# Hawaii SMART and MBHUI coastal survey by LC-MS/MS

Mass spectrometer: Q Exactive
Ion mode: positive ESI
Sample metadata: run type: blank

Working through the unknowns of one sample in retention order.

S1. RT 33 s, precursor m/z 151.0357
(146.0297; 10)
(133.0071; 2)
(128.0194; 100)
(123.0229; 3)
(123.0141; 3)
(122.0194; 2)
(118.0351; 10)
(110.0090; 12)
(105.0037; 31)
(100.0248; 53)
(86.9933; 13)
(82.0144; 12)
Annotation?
Probably not a sample metabolite as such: magnesium adduct ion, MgC5H7N2O2+. Confidence 0.79.

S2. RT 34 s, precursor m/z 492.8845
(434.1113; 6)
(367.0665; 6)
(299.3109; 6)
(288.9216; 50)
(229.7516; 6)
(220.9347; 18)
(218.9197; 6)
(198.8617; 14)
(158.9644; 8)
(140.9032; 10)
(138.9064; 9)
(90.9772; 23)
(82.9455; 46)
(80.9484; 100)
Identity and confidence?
Likely inorganic or metal-containing ion. Confidence 0.65.

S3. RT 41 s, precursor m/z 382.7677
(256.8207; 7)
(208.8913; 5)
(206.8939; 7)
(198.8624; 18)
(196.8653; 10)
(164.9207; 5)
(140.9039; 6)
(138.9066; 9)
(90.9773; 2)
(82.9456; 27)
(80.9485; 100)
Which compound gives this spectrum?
Likely inorganic or metal-containing ion. Confidence 0.80.

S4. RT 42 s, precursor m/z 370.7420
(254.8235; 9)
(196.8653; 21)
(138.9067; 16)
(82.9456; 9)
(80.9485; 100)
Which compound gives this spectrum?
Likely inorganic or metal-containing ion. Confidence 0.80.

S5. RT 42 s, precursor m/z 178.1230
(178.1228; 100) = precursor
(119.0495; 50) = C8H7O+
(91.0548; 20) = C7H7+
Annotation?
Ion formula C11H16NO+; adduct and structure open. Confidence 1.00.
Chance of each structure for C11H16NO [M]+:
trimethyl(phenacyl)azanium, C[N+](C)(C)CC(=O)c1ccccc1: 0.28
(2-formylphenyl)methyl-trimethylazanium, C[N+](C)(C)Cc1ccccc1C=O: 0.18
[(E)-2-(4-hydroxyphenyl)ethenyl]-trimethylazanium, C[N+](C)(C)C=Cc1ccc(O)cc1: 0.13
trimethyl-(4-methylbenzoyl)azanium, Cc1ccc(C(=O)[N+](C)(C)C)cc1: 0.05
not listed: 0.36

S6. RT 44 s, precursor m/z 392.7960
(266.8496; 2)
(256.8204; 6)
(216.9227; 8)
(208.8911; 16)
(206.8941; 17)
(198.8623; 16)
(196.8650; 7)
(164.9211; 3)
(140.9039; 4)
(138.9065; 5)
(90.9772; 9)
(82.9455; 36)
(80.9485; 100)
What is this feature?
Likely inorganic or metal-containing ion. Confidence 0.80.

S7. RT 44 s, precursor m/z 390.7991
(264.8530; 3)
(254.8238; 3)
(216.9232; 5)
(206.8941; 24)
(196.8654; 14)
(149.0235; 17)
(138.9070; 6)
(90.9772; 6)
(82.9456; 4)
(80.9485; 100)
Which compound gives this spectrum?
Likely inorganic or metal-containing ion. Confidence 0.80.

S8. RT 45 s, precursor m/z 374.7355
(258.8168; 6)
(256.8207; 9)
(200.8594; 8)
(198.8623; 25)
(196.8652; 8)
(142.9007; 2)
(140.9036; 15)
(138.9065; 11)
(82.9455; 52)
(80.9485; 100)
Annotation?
Likely inorganic or metal-containing ion. Confidence 0.80.
